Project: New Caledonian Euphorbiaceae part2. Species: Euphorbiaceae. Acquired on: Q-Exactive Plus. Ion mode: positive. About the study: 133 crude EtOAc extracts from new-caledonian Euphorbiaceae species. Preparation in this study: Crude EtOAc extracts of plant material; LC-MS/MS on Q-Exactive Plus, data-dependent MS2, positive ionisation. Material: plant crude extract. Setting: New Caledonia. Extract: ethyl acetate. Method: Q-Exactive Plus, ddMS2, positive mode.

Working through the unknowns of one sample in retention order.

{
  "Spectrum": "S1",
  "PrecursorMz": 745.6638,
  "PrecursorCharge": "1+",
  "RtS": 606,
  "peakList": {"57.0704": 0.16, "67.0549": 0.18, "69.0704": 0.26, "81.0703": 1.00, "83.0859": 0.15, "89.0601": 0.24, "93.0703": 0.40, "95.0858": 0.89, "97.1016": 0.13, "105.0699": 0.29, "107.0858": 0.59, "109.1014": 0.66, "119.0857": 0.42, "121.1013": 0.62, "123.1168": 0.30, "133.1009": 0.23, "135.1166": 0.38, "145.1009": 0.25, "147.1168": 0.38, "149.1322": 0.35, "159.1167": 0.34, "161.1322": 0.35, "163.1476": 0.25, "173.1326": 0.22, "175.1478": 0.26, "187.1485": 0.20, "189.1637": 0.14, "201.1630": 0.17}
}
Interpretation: Low-mass fragments fit 173.1326 C13H17+, 161.1322 C12H17+, 159.1167 C12H15+, 149.1322 C11H17+, 147.1168 C11H15+, 145.1009 C11H13+, 123.1168 C9H15+, 119.0857 C9H11+, 109.1014 C8H13+, 107.0858 C8H11+, 105.0699 C8H9+, 97.1016 C7H13+, 95.0858 C7H11+, 93.0703 C7H9+, 89.0601 C4H9O2+, 83.0859 C6H11+, 81.0703 C6H9+, 69.0704 C5H9+, 67.0549 C5H7+, 57.0704 C4H9+. Commonly read as 89.0601 (polyethylene glycol unit), though other structures fit.

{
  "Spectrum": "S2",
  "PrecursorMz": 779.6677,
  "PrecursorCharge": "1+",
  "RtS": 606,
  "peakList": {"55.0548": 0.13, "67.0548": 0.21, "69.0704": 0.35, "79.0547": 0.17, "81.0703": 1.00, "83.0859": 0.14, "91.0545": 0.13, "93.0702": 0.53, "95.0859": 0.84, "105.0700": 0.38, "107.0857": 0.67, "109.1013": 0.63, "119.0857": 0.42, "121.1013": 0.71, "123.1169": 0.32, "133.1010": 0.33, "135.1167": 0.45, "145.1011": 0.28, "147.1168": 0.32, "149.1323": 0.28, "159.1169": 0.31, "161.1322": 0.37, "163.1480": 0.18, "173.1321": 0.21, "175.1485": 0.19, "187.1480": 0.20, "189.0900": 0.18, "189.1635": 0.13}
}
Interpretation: Low-mass fragments fit 173.1321 C13H17+, 163.1480 C12H19+, 161.1322 C12H17+, 159.1169 C12H15+, 149.1323 C11H17+, 147.1168 C11H15+, 145.1011 C11H13+, 123.1169 C9H15+, 119.0857 C9H11+, 109.1013 C8H13+, 107.0857 C8H11+, 105.0700 C8H9+, 95.0859 C7H11+, 93.0702 C7H9+, 91.0545 C7H7+, 83.0859 C6H11+, 81.0703 C6H9+, 79.0547 C6H7+, 69.0704 C5H9+, 67.0548 C5H7+, 55.0548 C4H7+.

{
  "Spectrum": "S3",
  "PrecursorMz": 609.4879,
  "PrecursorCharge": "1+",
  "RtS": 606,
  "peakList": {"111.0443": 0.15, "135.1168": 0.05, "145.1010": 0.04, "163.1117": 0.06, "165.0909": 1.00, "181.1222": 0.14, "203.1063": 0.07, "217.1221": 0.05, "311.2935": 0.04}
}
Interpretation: Low-mass fragments fit 163.1117 C11H15O+, 111.0443 C6H7O2+.

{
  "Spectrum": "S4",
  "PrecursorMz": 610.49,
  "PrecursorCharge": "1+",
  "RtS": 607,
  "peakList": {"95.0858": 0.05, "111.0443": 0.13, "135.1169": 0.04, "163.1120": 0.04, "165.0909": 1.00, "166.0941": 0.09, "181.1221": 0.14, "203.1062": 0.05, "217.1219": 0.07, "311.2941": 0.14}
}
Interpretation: Low-mass fragments fit 111.0443 C6H7O2+.

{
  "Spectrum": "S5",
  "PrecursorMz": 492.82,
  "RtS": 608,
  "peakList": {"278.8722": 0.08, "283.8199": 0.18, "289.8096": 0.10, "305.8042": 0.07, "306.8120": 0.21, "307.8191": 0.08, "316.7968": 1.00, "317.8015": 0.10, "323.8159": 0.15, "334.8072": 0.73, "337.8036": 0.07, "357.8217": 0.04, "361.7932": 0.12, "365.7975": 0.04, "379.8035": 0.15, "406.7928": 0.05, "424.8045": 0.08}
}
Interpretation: Reads as inorganic or metal-containing ion. (p = 0.80)

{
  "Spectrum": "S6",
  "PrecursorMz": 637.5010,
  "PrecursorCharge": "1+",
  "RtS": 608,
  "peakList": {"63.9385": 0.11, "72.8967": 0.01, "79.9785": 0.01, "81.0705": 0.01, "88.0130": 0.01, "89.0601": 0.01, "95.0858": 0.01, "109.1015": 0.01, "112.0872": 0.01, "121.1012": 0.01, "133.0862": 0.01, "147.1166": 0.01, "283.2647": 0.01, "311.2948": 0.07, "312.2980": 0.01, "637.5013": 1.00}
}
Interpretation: Low-mass fragments fit 147.1166 C11H15+, 112.0872 C5H10N3+, 109.1015 C8H13+, 95.0858 C7H11+, 89.0601 C4H9O2+, 81.0705 C6H9+.

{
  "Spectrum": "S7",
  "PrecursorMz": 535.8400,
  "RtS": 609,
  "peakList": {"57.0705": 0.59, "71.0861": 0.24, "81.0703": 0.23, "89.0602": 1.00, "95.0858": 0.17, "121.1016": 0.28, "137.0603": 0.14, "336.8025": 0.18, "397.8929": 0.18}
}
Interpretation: Low-mass fragments fit 137.0603 C8H9O2+, 95.0858 C7H11+, 89.0602 C4H9O2+, 81.0703 C6H9+, 71.0861 C5H11+, 57.0705 C4H9+. Commonly read as 89.0602 (polyethylene glycol unit), though other structures fit.

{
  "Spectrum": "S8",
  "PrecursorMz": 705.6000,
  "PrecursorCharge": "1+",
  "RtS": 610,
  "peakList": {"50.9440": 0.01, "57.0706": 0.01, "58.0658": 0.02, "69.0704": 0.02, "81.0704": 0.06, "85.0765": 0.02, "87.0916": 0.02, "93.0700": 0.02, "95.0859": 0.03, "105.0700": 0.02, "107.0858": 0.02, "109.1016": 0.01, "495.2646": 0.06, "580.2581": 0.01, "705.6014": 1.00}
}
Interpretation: Low-mass fragments fit 109.1016 C8H13+, 107.0858 C8H11+, 105.0700 C8H9+, 95.0859 C7H11+, 93.0700 C7H9+, 87.0916 C4H11N2+, 85.0765 C4H9N2+, 81.0704 C6H9+, 69.0704 C5H9+, 58.0658 C3H8N+.

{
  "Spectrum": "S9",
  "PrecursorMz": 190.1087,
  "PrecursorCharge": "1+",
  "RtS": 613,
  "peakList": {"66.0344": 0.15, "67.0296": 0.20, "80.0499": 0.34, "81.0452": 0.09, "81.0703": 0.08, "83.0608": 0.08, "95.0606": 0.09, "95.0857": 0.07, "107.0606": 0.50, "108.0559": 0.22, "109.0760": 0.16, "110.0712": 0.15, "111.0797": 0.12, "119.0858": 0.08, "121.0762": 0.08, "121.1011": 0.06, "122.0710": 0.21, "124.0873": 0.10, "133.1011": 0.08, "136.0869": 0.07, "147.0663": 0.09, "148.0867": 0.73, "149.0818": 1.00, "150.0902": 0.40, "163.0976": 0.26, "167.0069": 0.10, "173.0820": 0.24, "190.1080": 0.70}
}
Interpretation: Low-mass fragments fit 148.0867 C8H10N3+, 136.0869 C7H10N3+, 122.0710 C6H8N3+, 121.0762 C7H9N2+, 119.0858 C9H11+, 110.0712 C5H8N3+, 109.0760 C6H9N2+, 108.0559 C5H6N3+, 107.0606 C6H7N2+, 95.0857 C7H11+, 95.0606 C5H7N2+, 83.0608 C4H7N2+, 81.0703 C6H9+, 81.0452 C4H5N2+, 67.0296 C3H3N2+. Commonly read as 110.0712 (histidine immonium), though other structures fit.

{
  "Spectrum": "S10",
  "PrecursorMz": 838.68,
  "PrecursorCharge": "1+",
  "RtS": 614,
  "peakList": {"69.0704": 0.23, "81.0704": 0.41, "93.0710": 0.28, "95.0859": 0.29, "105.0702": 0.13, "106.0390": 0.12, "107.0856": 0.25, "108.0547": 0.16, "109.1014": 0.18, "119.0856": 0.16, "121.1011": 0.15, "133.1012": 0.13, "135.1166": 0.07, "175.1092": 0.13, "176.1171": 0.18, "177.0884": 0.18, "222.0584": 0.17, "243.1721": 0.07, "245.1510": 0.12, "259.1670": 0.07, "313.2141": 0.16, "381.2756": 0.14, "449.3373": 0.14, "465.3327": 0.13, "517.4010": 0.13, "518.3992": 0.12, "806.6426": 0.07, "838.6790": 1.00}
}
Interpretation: Low-mass fragments fit 119.0856 C9H11+, 109.1014 C8H13+, 107.0856 C8H11+, 105.0702 C8H9+, 95.0859 C7H11+, 81.0704 C6H9+, 69.0704 C5H9+.

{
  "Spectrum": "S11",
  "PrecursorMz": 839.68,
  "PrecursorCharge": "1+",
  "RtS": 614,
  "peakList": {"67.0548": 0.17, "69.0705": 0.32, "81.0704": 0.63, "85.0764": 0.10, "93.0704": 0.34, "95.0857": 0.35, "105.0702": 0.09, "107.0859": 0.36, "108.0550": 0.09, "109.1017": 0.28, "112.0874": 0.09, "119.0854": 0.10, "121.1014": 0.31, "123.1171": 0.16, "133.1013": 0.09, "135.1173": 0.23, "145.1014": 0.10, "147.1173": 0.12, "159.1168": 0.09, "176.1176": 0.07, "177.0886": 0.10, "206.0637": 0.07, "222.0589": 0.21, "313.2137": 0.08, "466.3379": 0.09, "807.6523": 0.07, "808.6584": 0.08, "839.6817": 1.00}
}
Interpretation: Low-mass fragments fit 159.1168 C12H15+, 147.1173 C11H15+, 145.1014 C11H13+, 123.1171 C9H15+, 119.0854 C9H11+, 112.0874 C5H10N3+, 109.1017 C8H13+, 107.0859 C8H11+, 105.0702 C8H9+, 95.0857 C7H11+, 93.0704 C7H9+, 85.0764 C4H9N2+, 81.0704 C6H9+, 69.0705 C5H9+, 67.0548 C5H7+.

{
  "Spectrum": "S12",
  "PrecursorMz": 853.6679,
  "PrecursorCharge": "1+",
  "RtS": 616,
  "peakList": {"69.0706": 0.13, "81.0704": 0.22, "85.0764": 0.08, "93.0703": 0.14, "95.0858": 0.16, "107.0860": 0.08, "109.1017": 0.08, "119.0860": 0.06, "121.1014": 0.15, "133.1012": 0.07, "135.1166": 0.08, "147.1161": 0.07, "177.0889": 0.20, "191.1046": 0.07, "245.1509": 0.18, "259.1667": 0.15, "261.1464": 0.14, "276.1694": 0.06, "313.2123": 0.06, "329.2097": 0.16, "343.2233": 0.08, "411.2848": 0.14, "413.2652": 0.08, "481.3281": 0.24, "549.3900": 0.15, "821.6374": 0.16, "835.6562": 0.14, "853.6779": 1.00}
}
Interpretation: Low-mass fragments fit 119.0860 C9H11+, 109.1017 C8H13+, 107.0860 C8H11+, 95.0858 C7H11+, 93.0703 C7H9+, 85.0764 C4H9N2+, 81.0704 C6H9+, 69.0706 C5H9+.

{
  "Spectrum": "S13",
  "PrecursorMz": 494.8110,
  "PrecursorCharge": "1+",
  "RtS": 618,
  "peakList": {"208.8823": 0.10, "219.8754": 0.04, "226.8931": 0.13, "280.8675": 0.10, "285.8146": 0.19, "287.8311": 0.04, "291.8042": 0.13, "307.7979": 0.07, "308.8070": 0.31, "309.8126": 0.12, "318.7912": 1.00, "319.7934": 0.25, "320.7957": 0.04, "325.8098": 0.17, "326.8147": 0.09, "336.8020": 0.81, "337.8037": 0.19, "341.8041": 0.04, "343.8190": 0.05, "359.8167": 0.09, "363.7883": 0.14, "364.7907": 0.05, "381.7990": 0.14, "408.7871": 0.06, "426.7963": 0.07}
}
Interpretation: Reads as inorganic or metal-containing ion. (p = 0.80)

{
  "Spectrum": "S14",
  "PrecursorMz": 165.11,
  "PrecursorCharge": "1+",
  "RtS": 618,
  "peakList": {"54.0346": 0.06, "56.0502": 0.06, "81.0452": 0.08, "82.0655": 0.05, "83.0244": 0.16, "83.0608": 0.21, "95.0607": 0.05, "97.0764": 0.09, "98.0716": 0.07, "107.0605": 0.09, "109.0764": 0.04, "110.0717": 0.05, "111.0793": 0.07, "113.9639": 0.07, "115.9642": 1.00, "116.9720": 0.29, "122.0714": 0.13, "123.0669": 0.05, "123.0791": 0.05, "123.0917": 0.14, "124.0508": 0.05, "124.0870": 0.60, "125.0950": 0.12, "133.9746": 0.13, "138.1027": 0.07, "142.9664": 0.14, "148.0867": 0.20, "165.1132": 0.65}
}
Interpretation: Low-mass fragments fit 98.0716 C4H8N3+, 97.0764 C5H9N2+, 83.0608 C4H7N2+, 56.0502 C3H6N+.

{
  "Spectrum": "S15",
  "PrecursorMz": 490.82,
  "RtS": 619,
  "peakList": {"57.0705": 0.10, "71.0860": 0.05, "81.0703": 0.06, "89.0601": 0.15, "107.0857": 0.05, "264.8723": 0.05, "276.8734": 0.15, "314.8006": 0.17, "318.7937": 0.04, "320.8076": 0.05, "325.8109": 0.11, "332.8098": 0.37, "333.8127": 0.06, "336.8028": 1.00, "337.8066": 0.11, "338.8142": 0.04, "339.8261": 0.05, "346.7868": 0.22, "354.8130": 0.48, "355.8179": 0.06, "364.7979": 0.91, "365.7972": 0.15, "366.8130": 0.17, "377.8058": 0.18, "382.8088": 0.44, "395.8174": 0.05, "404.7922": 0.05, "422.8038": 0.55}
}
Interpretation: Reads as inorganic or metal-containing ion. (p = 0.80)

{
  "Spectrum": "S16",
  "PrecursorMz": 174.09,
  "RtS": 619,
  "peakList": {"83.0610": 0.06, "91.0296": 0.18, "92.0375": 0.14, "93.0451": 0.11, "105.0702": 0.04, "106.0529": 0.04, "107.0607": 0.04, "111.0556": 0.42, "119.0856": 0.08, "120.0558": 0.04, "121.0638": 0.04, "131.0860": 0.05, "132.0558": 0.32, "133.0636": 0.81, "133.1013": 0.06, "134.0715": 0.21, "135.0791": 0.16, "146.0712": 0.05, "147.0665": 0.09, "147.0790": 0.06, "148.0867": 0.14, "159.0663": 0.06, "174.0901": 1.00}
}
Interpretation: Low-mass fragments fit 147.0665 C7H7N4+, 146.0712 C8H8N3+, 134.0715 C7H8N3+, 132.0558 C7H6N3+, 131.0860 C10H11+, 120.0558 C6H6N3+, 119.0856 C9H11+, 107.0607 C6H7N2+, 105.0702 C8H9+.

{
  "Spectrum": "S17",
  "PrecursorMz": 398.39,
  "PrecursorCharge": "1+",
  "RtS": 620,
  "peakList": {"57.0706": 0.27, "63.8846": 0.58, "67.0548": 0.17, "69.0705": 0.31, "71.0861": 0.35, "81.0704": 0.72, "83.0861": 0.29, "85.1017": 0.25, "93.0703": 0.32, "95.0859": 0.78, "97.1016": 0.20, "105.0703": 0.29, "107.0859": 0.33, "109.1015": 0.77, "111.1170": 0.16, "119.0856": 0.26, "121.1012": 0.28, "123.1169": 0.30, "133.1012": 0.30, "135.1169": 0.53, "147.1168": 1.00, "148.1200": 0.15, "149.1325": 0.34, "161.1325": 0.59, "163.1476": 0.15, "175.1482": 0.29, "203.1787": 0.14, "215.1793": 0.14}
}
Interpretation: Low-mass fragments fit 161.1325 C12H17+, 149.1325 C11H17+, 147.1168 C11H15+, 123.1169 C9H15+, 119.0856 C9H11+, 111.1170 C8H15+, 109.1015 C8H13+, 107.0859 C8H11+, 105.0703 C8H9+, 97.1016 C7H13+, 95.0859 C7H11+, 93.0703 C7H9+, 85.1017 C6H13+, 83.0861 C6H11+, 81.0704 C6H9+, 71.0861 C5H11+, 69.0705 C5H9+, 67.0548 C5H7+, 57.0706 C4H9+.

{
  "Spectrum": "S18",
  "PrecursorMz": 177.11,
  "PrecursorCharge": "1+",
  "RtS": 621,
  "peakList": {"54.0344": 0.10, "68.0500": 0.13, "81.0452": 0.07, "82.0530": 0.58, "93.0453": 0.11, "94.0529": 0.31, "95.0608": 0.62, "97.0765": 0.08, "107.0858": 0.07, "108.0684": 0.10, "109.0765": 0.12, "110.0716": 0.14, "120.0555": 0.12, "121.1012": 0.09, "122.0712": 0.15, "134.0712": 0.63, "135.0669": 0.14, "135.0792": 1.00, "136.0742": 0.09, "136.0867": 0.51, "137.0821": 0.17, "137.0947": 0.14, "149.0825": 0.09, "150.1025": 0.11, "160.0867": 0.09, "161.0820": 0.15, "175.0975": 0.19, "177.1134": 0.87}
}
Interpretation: Low-mass fragments fit 110.0716 C5H8N3+, 109.0765 C6H9N2+, 97.0765 C5H9N2+, 95.0608 C5H7N2+, 81.0452 C4H5N2+, 68.0500 C4H6N+, 54.0344 C3H4N+.

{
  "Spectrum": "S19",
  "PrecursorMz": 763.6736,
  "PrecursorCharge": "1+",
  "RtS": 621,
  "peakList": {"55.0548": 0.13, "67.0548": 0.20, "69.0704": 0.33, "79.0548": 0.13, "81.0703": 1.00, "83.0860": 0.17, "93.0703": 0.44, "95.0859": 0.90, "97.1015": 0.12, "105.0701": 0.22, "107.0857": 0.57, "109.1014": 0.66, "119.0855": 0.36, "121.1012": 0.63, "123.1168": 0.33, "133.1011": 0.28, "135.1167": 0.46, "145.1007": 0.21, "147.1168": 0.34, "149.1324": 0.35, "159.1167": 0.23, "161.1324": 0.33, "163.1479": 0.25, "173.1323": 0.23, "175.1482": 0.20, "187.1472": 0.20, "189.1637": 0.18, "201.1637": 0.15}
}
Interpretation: Low-mass fragments fit 173.1323 C13H17+, 163.1479 C12H19+, 161.1324 C12H17+, 159.1167 C12H15+, 149.1324 C11H17+, 147.1168 C11H15+, 123.1168 C9H15+, 119.0855 C9H11+, 109.1014 C8H13+, 107.0857 C8H11+, 105.0701 C8H9+, 97.1015 C7H13+, 95.0859 C7H11+, 93.0703 C7H9+, 83.0860 C6H11+, 81.0703 C6H9+, 79.0548 C6H7+, 69.0704 C5H9+, 67.0548 C5H7+, 55.0548 C4H7+.
